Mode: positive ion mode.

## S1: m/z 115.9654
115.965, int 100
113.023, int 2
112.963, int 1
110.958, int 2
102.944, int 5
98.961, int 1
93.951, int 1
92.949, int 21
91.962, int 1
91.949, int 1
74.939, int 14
Likely inorganic or metal-containing ion. It comes off at 885 s.

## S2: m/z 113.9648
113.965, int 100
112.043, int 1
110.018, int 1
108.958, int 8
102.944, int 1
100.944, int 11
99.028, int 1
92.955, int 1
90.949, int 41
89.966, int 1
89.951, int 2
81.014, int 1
Reads as iron adduct ion (FeC2H4NO+). It comes off at 890 s.

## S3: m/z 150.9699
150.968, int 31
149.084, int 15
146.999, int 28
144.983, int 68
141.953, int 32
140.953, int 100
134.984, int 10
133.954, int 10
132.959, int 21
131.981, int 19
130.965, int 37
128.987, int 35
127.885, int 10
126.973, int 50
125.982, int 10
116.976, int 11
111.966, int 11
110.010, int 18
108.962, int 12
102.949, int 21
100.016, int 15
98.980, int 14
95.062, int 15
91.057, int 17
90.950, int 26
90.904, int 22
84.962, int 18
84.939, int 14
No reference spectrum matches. Formula: undetermined. Neutral losses: H2O to 132.959, C2H4O2 to 90.950. It comes off at 899 s.

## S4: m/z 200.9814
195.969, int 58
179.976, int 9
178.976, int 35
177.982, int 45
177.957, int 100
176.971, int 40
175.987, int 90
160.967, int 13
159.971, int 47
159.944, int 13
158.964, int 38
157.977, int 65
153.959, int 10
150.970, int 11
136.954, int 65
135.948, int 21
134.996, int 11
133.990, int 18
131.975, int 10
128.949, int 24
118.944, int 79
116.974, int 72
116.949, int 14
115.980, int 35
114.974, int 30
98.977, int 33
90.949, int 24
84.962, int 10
Likely inorganic or metal-containing ion. It comes off at 899 s.

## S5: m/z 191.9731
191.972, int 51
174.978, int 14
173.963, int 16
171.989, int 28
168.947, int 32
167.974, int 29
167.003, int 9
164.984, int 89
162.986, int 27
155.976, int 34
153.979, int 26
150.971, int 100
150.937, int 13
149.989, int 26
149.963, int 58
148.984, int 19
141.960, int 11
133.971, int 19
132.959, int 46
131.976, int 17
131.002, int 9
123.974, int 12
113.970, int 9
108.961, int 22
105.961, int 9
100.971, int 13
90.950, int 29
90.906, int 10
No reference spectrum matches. Formula: undetermined. Neutral losses: H2O to 173.963, C2H2O to 149.963. It comes off at 900 s.

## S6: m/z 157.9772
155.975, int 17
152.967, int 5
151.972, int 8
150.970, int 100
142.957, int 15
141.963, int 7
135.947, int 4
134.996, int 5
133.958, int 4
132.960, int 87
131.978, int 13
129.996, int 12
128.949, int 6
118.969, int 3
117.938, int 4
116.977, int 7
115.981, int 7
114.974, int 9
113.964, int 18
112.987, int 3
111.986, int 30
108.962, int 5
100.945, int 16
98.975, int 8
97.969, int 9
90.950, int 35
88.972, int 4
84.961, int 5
Likely inorganic or metal-containing ion. It comes off at 900 s.

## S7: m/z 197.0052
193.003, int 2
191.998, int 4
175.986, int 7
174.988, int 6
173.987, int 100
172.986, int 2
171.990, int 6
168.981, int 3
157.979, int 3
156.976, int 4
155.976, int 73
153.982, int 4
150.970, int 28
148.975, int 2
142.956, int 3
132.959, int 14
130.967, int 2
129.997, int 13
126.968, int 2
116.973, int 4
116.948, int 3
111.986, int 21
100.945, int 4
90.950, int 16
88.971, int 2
Likely inorganic or metal-containing ion. It comes off at 900 s.

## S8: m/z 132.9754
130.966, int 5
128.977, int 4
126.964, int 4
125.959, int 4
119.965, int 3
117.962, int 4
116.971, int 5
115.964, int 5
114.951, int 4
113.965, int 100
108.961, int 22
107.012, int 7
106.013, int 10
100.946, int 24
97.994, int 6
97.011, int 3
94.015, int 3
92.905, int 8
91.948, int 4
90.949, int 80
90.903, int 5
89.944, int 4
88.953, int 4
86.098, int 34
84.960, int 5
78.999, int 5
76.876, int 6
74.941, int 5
Likely inorganic or metal-containing ion. It comes off at 901 s.

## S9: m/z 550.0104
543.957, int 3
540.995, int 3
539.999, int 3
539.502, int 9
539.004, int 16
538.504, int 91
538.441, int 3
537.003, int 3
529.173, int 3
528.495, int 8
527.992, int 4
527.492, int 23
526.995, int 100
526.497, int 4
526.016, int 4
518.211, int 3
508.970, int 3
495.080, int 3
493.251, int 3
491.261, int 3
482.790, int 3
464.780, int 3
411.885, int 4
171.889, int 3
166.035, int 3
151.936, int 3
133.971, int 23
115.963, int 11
Likely inorganic or metal-containing ion. A better scan would help confirm this. It comes off at 901 s.

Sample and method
Instrument: maXis
This injection: run type: pooled QC
Study: CalTech murine model autism study
Tags: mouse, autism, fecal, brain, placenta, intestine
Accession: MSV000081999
